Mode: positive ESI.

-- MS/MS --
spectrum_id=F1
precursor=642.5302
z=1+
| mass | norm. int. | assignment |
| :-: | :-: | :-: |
| 81.0705 | 43.6 | C6H9+ |
| 83.0861 | 24.3 | C6H11+ |
| 85.1026 | 19.5 |  |
| 93.0703 | 23.8 | C7H9+ |
| 95.0860 | 46.1 | C7H11+ |
| 107.0859 | 20.9 | C8H11+ |
| 109.1015 | 56.1 | C8H13+ |
| 149.1325 | 15.1 | C11H17+ |
| 229.1432 | 19.6 | C12H21O4+ |
| 269.1745 | 15.5 | C15H25O4+ |
| 277.2162 | 23.2 | C18H29O2+ |
| 313.2735 | 100.0 | C19H37O3+ |
| 314.2768 | 22.4 |  |
| 351.2528 | 18.5 | C21H35O4+ |
| 467.3729 | 50.1 | C28H51O5+ |
| 468.3766 | 17.6 |  |
| 507.4043 | 63.7 |  |
| 508.4075 | 25.1 |  |
Interpretation: Tentative composition C37H72NO7+. Confidence 0.69. Elutes at 6.4 min.

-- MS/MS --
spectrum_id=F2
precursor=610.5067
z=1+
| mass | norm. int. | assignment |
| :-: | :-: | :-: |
| 81.0706 | 20.6 | C6H9+ |
| 93.0704 | 19.6 | C7H9+ |
| 95.0861 | 25.4 | C7H11+ |
| 107.0860 | 15.2 | C8H11+ |
| 109.1016 | 29.2 | C8H13+ |
| 121.1014 | 17.9 |  |
| 135.1170 | 15.1 | C10H15+ |
| 137.0980 | 16.2 |  |
| 149.1326 | 14.5 | C11H17+ |
| 151.1117 | 33.7 | C10H15O+ |
| 173.1175 | 28.0 | C9H17O3+ |
| 195.1380 | 20.9 | C12H19O2+ |
| 275.2009 | 15.0 | C18H27O2+ |
| 277.2161 | 65.1 | C18H29O2+ |
| 293.2109 | 100.0 | C18H29O3+ |
| 294.2145 | 24.2 |  |
| 295.2267 | 54.2 | C18H31O3+ |
| 296.2298 | 15.3 |  |
Interpretation: Tentative composition C36H68NO6+. Confidence 0.76. Elutes at 6.4 min.

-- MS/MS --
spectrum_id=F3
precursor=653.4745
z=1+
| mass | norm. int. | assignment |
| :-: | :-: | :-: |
| 81.0705 | 2.1 | C6H9+ |
| 83.0861 | 0.6 | C6H11+ |
| 93.0704 | 0.8 | C7H9+ |
| 95.0860 | 1.8 | C7H11+ |
| 107.0871 | 0.6 |  |
| 109.1017 | 0.8 | C8H13+ |
| 121.1014 | 0.7 |  |
| 135.1186 | 0.5 |  |
| 301.2137 | 1.0 | C18H30NaO2+ |
| 317.2086 | 12.8 | C18H30NaO3+ |
| 318.2122 | 2.7 |  |
| 319.2239 | 4.2 | C18H32NaO3+ |
| 337.2732 | 2.6 |  |
| 373.2347 | 4.0 | C21H34NaO4+ |
| 374.2385 | 0.7 |  |
| 375.2502 | 3.3 | C21H36NaO4+ |
| 653.4752 | 100.0 | C39H66NaO6+ (precursor) |
Interpretation: Ion C39H66NaO6+, likely [M+Na]+ of C39H66O6; structure open. Confidence 0.75. Elutes at 6.4 min.

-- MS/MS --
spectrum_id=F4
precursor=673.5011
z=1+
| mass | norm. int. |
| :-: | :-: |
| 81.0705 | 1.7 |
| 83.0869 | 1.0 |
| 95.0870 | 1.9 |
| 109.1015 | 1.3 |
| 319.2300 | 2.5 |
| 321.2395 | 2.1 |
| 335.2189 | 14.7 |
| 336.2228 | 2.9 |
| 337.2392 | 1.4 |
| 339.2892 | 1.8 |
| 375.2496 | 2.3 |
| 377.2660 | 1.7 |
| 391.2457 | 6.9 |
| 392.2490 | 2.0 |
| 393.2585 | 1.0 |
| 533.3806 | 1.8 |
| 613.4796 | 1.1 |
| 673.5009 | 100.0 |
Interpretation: Small ions: 109.1015 C8H13+, 81.0705 C6H9+. Elutes at 6.5 min.

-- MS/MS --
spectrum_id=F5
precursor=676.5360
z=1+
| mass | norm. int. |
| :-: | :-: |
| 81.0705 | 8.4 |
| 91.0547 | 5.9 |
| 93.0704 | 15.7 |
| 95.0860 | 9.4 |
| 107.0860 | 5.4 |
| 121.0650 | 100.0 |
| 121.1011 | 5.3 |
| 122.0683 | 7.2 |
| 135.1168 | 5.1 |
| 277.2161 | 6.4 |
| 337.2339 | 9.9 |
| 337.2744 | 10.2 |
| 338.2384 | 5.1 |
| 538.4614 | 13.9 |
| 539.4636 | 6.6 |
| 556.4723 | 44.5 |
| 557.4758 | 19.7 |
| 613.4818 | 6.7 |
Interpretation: Small ions: 135.1168 C10H15+, 121.0650 C8H9O+, 107.0860 C8H11+, 95.0860 C7H11+, 93.0704 C7H9+, 91.0547 C7H7+, 81.0705 C6H9+. Elutes at 6.5 min.

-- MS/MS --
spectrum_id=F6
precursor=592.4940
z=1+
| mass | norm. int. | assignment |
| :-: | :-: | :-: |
| 81.0705 | 16.1 | C6H9+ |
| 85.1018 | 8.4 | C6H13+ |
| 93.0704 | 10.7 | C7H9+ |
| 95.0860 | 16.4 | C7H11+ |
| 107.0859 | 7.9 | C8H11+ |
| 109.1015 | 11.0 | C8H13+ |
| 113.0964 | 10.7 | C7H13O+ |
| 121.1014 | 10.4 |  |
| 135.1169 | 7.7 | C10H15+ |
| 139.1117 | 6.3 | C9H15O+ |
| 149.1326 | 6.3 | C11H17+ |
| 151.1117 | 9.6 | C10H15O+ |
| 165.1274 | 12.5 | C11H17O+ |
| 277.2161 | 65.5 | C18H29O2+ |
| 278.2194 | 16.0 |  |
| 279.2317 | 11.2 | C18H31O2+ |
| 295.2266 | 100.0 | C18H31O3+ |
| 296.2300 | 24.1 |  |
Interpretation: Ion C36H66NO5+, likely [M+NH4]+ of C36H62O5; structure open. Confidence 0.84. Elutes at 6.5 min.

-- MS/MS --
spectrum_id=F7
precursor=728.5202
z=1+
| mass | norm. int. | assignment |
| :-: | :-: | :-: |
| 79.0548 | 8.8 | C6H7+ |
| 81.0705 | 39.0 | C6H9+ |
| 83.0861 | 8.0 | C6H11+ |
| 91.0557 | 5.1 |  |
| 93.0704 | 13.4 | C7H9+ |
| 95.0860 | 34.9 | C7H11+ |
| 97.1016 | 6.4 | C7H13+ |
| 107.0859 | 10.0 | C8H11+ |
| 109.1015 | 16.9 | C8H13+ |
| 121.1014 | 10.9 |  |
| 123.1170 | 10.6 |  |
| 133.1013 | 7.5 | C10H13+ |
| 135.1169 | 7.0 | C10H15+ |
| 169.0259 | 10.7 | C4H10O5P+ |
| 263.2368 | 9.4 | C18H31O+ |
| 599.5032 | 100.0 | C39H67O4+ |
| 600.5067 | 54.3 |  |
| 601.5145 | 13.6 |  |
Interpretation: Likely CCCCCC=CCC=CCCCCCCCC(=O)OCC(COP(=O)(O)OC)OC(=O)CCCCCCCC=CCC=CCCCCC or a close isomer (C40H71O8P, [M+NH4]+). Confidence 0.72. Elutes at 6.5 min.
Chance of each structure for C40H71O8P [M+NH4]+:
  CCCCCC=CCC=CCCCCCCCC(=O)OCC(COP(=O)(O)OC)OC(=O)CCCCCCCC=CCC=CCCCCC 0.72
  CCC=CCC=CCC=CCCCCCCCCCC(=O)OC(COC(=O)CCCCCCCC=CCCCCCC)COP(=O)(O)OC 0.03
  something else 0.25

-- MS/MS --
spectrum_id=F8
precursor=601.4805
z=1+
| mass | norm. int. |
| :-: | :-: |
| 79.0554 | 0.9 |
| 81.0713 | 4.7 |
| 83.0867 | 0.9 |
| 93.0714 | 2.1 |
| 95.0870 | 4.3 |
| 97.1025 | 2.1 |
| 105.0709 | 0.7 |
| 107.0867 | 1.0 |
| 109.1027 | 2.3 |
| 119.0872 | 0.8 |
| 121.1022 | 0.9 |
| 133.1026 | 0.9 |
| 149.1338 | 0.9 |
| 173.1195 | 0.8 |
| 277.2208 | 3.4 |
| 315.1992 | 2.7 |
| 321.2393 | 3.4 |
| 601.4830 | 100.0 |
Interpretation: Ion formula C36H66NaO5+; adduct and structure open. This scan alone may not settle the call. Elutes at 6.5 min.

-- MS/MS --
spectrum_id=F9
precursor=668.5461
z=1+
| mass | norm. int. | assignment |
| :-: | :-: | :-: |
| 79.0549 | 21.3 | C6H7+ |
| 81.0705 | 72.4 | C6H9+ |
| 83.0861 | 32.8 | C6H11+ |
| 93.0704 | 35.0 | C7H9+ |
| 95.0860 | 76.0 | C7H11+ |
| 97.1017 | 31.9 | C7H13+ |
| 107.0859 | 29.5 | C8H11+ |
| 109.1016 | 56.2 | C8H13+ |
| 121.1014 | 42.5 |  |
| 135.1169 | 28.7 | C10H15+ |
| 149.1326 | 24.5 | C11H17+ |
| 229.1434 | 19.9 | C12H21O4+ |
| 277.2164 | 23.6 | C18H29O2+ |
| 339.2893 | 100.0 | C21H39O3+ |
| 340.2931 | 25.4 |  |
| 353.2684 | 28.5 | C21H37O4+ |
| 493.3893 | 30.4 | C30H53O5+ |
| 533.4196 | 29.9 |  |
Interpretation: Tentative composition C39H74NO7+. Elutes at 6.5 min.

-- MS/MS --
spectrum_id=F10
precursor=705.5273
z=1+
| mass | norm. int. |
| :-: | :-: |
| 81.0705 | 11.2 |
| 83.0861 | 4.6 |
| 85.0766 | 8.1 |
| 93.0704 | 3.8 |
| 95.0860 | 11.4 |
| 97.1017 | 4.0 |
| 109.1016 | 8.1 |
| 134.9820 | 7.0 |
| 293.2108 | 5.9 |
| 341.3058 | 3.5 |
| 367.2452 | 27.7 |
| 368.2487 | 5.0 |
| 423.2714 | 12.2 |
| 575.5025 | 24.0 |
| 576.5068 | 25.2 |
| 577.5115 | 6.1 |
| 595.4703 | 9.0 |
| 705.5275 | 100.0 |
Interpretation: Ion C38H75NO8P+, likely [M+NH4]+ of C38H71O8P; structure open. The selected precursor is its M+1 isotope peak. Confidence 0.72. Elutes at 6.5 min.

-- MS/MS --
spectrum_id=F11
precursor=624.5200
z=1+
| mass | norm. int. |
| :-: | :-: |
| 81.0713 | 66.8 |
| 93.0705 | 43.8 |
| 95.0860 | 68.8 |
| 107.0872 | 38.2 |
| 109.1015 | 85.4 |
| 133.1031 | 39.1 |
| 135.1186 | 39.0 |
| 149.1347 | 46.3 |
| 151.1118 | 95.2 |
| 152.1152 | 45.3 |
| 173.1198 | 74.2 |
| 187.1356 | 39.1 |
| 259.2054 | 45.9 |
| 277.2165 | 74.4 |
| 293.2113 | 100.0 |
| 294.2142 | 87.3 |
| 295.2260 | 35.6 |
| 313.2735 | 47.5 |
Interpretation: Tentative composition C37H70NO6+. Elutes at 6.5 min.

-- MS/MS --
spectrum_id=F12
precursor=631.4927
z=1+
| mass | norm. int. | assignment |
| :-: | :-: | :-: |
| 79.0549 | 17.2 | C6H7+ |
| 81.0705 | 38.7 | C6H9+ |
| 93.0704 | 30.8 | C7H9+ |
| 95.0860 | 28.5 | C7H11+ |
| 105.0702 | 17.5 | C8H9+ |
| 107.0859 | 22.7 | C8H11+ |
| 109.1015 | 20.6 | C8H13+ |
| 133.1013 | 18.4 | C10H13+ |
| 147.1169 | 18.3 | C11H15+ |
| 151.1118 | 30.8 | C10H15O+ |
| 161.1326 | 21.7 | C12H17+ |
| 277.2161 | 100.0 | C18H29O2+ |
| 278.2192 | 21.5 |  |
| 337.2736 | 55.8 | C21H37O3+ |
| 351.2526 | 22.1 | C21H35O4+ |
| 613.4828 | 54.3 | C39H65O5+ (loss of H2O) |
| 614.4857 | 31.0 |  |
| 631.4883 | 20.8 | C39H67O6+ (precursor) |
Interpretation: Tentative composition C39H67O6+. Elutes at 6.5 min.

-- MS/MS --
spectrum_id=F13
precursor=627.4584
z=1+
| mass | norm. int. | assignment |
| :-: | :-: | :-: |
| 81.0705 | 3.1 |  |
| 95.0861 | 3.8 |  |
| 107.0859 | 2.2 |  |
| 109.1016 | 3.6 |  |
| 151.1118 | 9.4 | C10H15O+ |
| 277.2162 | 2.9 |  |
| 293.2110 | 9.3 | C18H29O3+ |
| 303.2294 | 9.1 | C18H32NaO2+ |
| 304.2336 | 2.3 |  |
| 315.1929 | 100.0 | C18H28NaO3+ |
| 316.1963 | 22.4 |  |
| 317.2016 | 3.5 |  |
| 349.2340 | 3.1 |  |
| 595.4333 | 21.7 | C36H60NaO5+ (loss of CH4O) |
| 596.4373 | 11.9 |  |
| 627.4593 | 17.0 | C37H64NaO6+ (precursor) |
Interpretation: Ion C37H64NaO6+, likely [M+Na]+ of C37H64O6; structure open. This scan alone may not settle the call. Confidence 0.72. Elutes at 6.5 min.

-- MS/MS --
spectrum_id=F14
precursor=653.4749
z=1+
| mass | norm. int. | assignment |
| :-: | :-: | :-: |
| 81.0705 | 2.5 | C6H9+ |
| 83.0861 | 1.0 |  |
| 93.0704 | 1.4 |  |
| 95.0860 | 2.5 | C7H11+ |
| 109.1016 | 1.3 |  |
| 121.1011 | 1.0 |  |
| 133.1012 | 0.9 |  |
| 315.1923 | 0.9 |  |
| 317.2085 | 38.7 | C18H30NaO3+ |
| 318.2120 | 7.7 |  |
| 319.2217 | 1.6 |  |
| 337.2737 | 2.9 | C21H37O3+ |
| 338.2766 | 1.0 |  |
| 339.2890 | 0.9 |  |
| 373.2348 | 10.7 | C21H34NaO4+ |
| 374.2379 | 2.7 |  |
| 375.2498 | 0.8 |  |
| 653.4752 | 100.0 | C39H66NaO6+ (precursor) |
Interpretation: Ion C39H66NaO6+, likely [M+Na]+ of C39H66O6; structure open. Confidence 0.76. Elutes at 6.5 min.

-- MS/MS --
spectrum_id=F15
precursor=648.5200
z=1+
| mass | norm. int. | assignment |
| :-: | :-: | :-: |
| 79.0549 | 26.7 | C6H7+ |
| 81.0705 | 65.6 | C6H9+ |
| 93.0704 | 47.2 | C7H9+ |
| 95.0860 | 64.2 | C7H11+ |
| 105.0703 | 27.0 | C8H9+ |
| 107.0859 | 39.2 | C8H11+ |
| 109.1015 | 41.3 | C8H13+ |
| 119.0858 | 27.3 | C9H11+ |
| 121.1014 | 33.6 |  |
| 133.1013 | 35.2 | C10H13+ |
| 135.1169 | 28.6 | C10H15+ |
| 147.1168 | 31.6 | C11H15+ |
| 151.1117 | 27.3 | C10H15O+ |
| 259.2056 | 33.6 | C18H27O+ |
| 277.2161 | 64.1 | C18H29O2+ |
| 337.2736 | 100.0 | C21H37O3+ |
| 613.4825 | 50.7 | C39H65O5+ (loss of H2O + NH3) |
| 614.4861 | 29.6 |  |
Interpretation: Tentative composition C39H70NO6+. Elutes at 6.5 min.

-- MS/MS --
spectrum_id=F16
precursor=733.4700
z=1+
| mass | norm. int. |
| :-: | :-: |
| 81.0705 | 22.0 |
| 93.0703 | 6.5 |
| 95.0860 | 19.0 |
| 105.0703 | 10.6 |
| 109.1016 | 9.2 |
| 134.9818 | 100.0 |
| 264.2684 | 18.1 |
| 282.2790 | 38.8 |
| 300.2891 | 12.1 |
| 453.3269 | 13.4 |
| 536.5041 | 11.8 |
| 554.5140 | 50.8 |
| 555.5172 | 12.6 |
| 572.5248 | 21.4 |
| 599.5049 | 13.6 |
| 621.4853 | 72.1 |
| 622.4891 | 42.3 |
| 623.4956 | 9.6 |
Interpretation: Small ions: 109.1016 C8H13+, 105.0703 C8H9+, 95.0860 C7H11+, 93.0703 C7H9+, 81.0705 C6H9+. Elutes at 6.6 min.

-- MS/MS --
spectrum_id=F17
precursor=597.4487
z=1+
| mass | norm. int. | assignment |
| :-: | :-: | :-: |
| 81.0704 | 2.8 | C6H9+ |
| 83.0861 | 1.9 | C6H11+ |
| 95.0870 | 2.2 |  |
| 97.1016 | 2.2 | C7H13+ |
| 109.1015 | 1.7 | C8H13+ |
| 111.1172 | 1.3 | C8H15+ |
| 121.1015 | 1.0 |  |
| 123.1169 | 1.2 |  |
| 133.1013 | 1.0 | C10H13+ |
| 141.1274 | 1.1 | C9H17O+ |
| 245.2263 | 1.5 | C18H29+ |
| 263.2413 | 1.8 |  |
| 281.2474 | 1.0 | C18H33O2+ |
| 299.2578 | 3.2 | C18H35O3+ |
| 300.2610 | 1.4 |  |
| 317.2085 | 13.9 | C18H30NaO3+ |
| 318.2120 | 3.2 |  |
| 597.4488 | 100.0 | C36H62NaO5+ (precursor) |
Interpretation: Tentative composition C36H62NaO5+. Confidence 0.56. Elutes at 6.6 min.
Chance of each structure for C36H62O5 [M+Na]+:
  CCCCCC=CCC=CCCCCCCCC(=O)OOOC(=O)CCCCCCCC=CCC=CCCCCC 0.27
  something else 0.73

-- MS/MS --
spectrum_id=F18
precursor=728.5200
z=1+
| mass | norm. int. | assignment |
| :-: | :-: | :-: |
| 79.0549 | 13.9 | C6H7+ |
| 81.0705 | 52.7 | C6H9+ |
| 83.0861 | 13.5 | C6H11+ |
| 93.0704 | 18.5 | C7H9+ |
| 95.0860 | 48.3 | C7H11+ |
| 105.0702 | 15.4 | C8H9+ |
| 107.0859 | 14.7 | C8H11+ |
| 109.1015 | 24.5 | C8H13+ |
| 121.1014 | 14.5 |  |
| 123.1170 | 13.6 |  |
| 133.1012 | 11.9 | C10H13+ |
| 135.1168 | 10.3 | C10H15+ |
| 169.0261 | 12.7 | C4H10O5P+ |
| 276.2684 | 49.6 | C19H34N+ |
| 277.2729 | 9.7 |  |
| 599.5034 | 100.0 | C39H67O4+ |
| 600.5068 | 54.3 |  |
| 601.5134 | 11.7 |  |
Interpretation: Tentative composition C40H75NO8P+. Confidence 0.85. Elutes at 6.6 min.

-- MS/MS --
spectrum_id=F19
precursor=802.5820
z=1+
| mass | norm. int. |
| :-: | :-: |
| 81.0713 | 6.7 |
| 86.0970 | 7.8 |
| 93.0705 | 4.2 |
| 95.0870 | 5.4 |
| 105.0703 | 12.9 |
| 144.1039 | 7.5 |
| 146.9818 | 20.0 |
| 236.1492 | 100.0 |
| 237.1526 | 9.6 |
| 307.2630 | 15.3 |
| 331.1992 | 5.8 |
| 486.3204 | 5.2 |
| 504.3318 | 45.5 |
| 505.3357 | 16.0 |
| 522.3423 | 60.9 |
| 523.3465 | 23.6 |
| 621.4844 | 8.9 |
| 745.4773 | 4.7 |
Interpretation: Small ions: 105.0703 C8H9+, 86.0970 C5H12N+. Elutes at 6.6 min.

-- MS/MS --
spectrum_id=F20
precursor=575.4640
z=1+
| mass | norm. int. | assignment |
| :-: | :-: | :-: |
| 79.0549 | 4.4 | C6H7+ |
| 81.0705 | 11.6 | C6H9+ |
| 93.0704 | 8.8 | C7H9+ |
| 95.0860 | 13.4 | C7H11+ |
| 105.0009 | 7.9 |  |
| 107.0859 | 4.8 | C8H11+ |
| 109.1015 | 7.1 | C8H13+ |
| 119.0858 | 5.9 | C9H11+ |
| 121.1014 | 7.6 |  |
| 133.1013 | 5.7 | C10H13+ |
| 139.1119 | 5.7 | C9H15O+ |
| 237.1523 | 4.5 |  |
| 275.2004 | 14.1 | C18H27O2+ |
| 277.2161 | 11.4 | C18H29O2+ |
| 293.2112 | 12.9 | C18H29O3+ |
| 295.2267 | 14.5 | C18H31O3+ |
| 319.2243 | 10.3 | C18H32NaO3+ |
| 575.4635 | 100.0 | C34H64NaO5+ (precursor) |
Interpretation: Tentative composition C34H64NaO5+. This scan alone may not settle the call. Confidence 0.73. Elutes at 6.6 min.

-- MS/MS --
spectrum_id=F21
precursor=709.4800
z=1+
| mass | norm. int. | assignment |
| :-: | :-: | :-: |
| 81.0705 | 23.5 | C6H9+ |
| 83.0861 | 6.3 | C6H11+ |
| 93.0704 | 8.2 | C7H9+ |
| 95.0860 | 26.8 | C7H11+ |
| 105.0702 | 8.4 | C8H9+ |
| 107.0860 | 5.3 | C8H11+ |
| 109.1015 | 12.4 | C8H13+ |
| 121.1030 | 5.3 |  |
| 123.1171 | 7.0 |  |
| 134.9836 | 100.0 | C3H4O4P+ |
| 276.2691 | 6.9 |  |
| 575.5022 | 16.2 | C35H68NaO4+ |
| 576.5057 | 7.2 |  |
| 596.4798 | 8.1 |  |
| 597.4849 | 71.5 |  |
| 598.4885 | 32.0 |  |
| 599.5005 | 27.8 | C37H68NaO4+ |
| 647.4227 | 14.9 |  |
Interpretation: Tentatively CCCCCC=CCC=CCCCCCCCCCC(=O)OC(COC(=O)CCCCCCCCCCCCC)COP(=O)(O)OC or a related isomer (C38H71O8P, [M+Na]+). Likely class: Glycerophospholipids. Confidence 0.52. Elutes at 6.6 min.
Chance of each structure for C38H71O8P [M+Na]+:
  CCCCCC=CCC=CCCCCCCCC(=O)OC(COC(=O)CCCCCCCCCCCCCCC)COP(=O)(O)OC 0.21
  CCCC=CCC=CCCCCCCCC(=O)OC(COC(=O)CCCCCCCCCCCCCCCCC)COP(=O)(O)OC 0.04
  CCCCCC=CCC=CCCCCCCCCCC(=O)OC(COC(=O)CCCCCCCCCCCCC)COP(=O)(O)OC 0.03
  CCCCCCC=CCC=CCCCCCCCC(=O)OC(COC(=O)CCCCCCCCCCCCCC)COP(=O)(O)OC 0.03
  something else 0.69

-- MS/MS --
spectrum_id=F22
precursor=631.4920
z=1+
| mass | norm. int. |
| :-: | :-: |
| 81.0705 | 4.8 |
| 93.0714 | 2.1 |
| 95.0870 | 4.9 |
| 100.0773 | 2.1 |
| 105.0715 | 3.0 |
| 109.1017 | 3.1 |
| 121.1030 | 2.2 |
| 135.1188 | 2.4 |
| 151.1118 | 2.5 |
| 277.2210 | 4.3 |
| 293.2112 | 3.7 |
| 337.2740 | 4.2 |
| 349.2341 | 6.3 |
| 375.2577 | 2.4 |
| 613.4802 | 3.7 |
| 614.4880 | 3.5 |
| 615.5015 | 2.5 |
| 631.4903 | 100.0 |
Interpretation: Small ions: 109.1017 C8H13+, 81.0705 C6H9+. Elutes at 6.6 min.

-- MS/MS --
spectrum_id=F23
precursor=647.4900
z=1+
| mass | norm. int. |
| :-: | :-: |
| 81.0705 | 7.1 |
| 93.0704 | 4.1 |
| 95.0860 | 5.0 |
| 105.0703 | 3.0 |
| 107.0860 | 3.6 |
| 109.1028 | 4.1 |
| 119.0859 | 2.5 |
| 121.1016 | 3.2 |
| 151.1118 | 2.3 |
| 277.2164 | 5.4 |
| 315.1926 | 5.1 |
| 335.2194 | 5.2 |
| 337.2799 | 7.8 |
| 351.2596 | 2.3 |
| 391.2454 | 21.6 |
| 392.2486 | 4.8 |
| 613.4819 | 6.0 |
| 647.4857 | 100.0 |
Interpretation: Small ions: 151.1118 C10H15O+, 119.0859 C9H11+, 107.0860 C8H11+, 105.0703 C8H9+, 95.0860 C7H11+, 93.0704 C7H9+, 81.0705 C6H9+. Elutes at 6.6 min.

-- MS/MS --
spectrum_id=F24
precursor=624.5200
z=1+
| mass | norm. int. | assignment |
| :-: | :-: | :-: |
| 81.0705 | 28.1 | C6H9+ |
| 83.0861 | 11.6 | C6H11+ |
| 93.0704 | 21.3 | C7H9+ |
| 95.0860 | 26.5 | C7H11+ |
| 97.1027 | 12.6 |  |
| 107.0859 | 14.6 | C8H11+ |
| 109.1015 | 20.4 | C8H13+ |
| 121.1014 | 23.4 |  |
| 135.1169 | 15.5 | C10H15+ |
| 147.1170 | 11.4 | C11H15+ |
| 151.1118 | 13.8 | C10H15O+ |
| 181.1223 | 11.7 | C11H17O2+ |
| 277.2162 | 100.0 | C18H29O2+ |
| 278.2197 | 21.9 |  |
| 309.2422 | 50.1 | C19H33O3+ |
| 310.2457 | 11.4 |  |
| 313.2733 | 14.6 | C19H37O3+ |
| 337.2734 | 12.3 | C21H37O3+ |
Interpretation: Tentative composition C37H70NO6+. Confidence 0.74. Elutes at 6.6 min.

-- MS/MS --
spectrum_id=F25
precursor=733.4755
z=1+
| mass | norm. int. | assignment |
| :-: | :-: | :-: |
| 79.0548 | 4.6 | C6H7+ |
| 81.0705 | 18.3 | C6H9+ |
| 93.0704 | 6.8 | C7H9+ |
| 95.0860 | 17.7 | C7H11+ |
| 109.1016 | 7.9 | C8H13+ |
| 121.1013 | 5.4 |  |
| 123.1171 | 5.3 |  |
| 134.9818 | 100.0 | CH5NaO4P+ |
| 184.0730 | 4.1 |  |
| 282.2786 | 8.3 |  |
| 453.2379 | 7.3 | C22H39NaO6P+ |
| 554.5148 | 11.0 |  |
| 599.5036 | 12.8 |  |
| 600.5081 | 7.6 |  |
| 621.4849 | 85.3 |  |
| 622.4886 | 42.8 |  |
| 623.4938 | 9.8 |  |
| 733.4701 | 29.3 |  |
Interpretation: Tentatively CCCCCC=CCC=CCCCCCCCC(=O)OCC(COP(=O)(O)OC)OC(=O)CCCCCCCC=CCC=CCCCCC or a related isomer (C40H71O8P, [M+Na]+). This scan alone may not settle the call. Confidence 0.55. Elutes at 6.6 min.
Chance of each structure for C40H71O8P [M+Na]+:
  CCCCCC=CCC=CCCCCCCCC(=O)OCC(COP(=O)(O)OC)OC(=O)CCCCCCCC=CCC=CCCCCC 0.55
  CCC=CCC=CCC=CCCCCCCCCCC(=O)OC(COC(=O)CCCCCCCC=CCCCCCC)COP(=O)(O)OC 0.03
  something else 0.42

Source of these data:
Organism: Zea mays
Instrument: Q-Exactive
Study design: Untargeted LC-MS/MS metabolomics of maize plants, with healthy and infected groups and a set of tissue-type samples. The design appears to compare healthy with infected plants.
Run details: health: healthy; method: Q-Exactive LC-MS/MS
Data set: 3D-Maize I
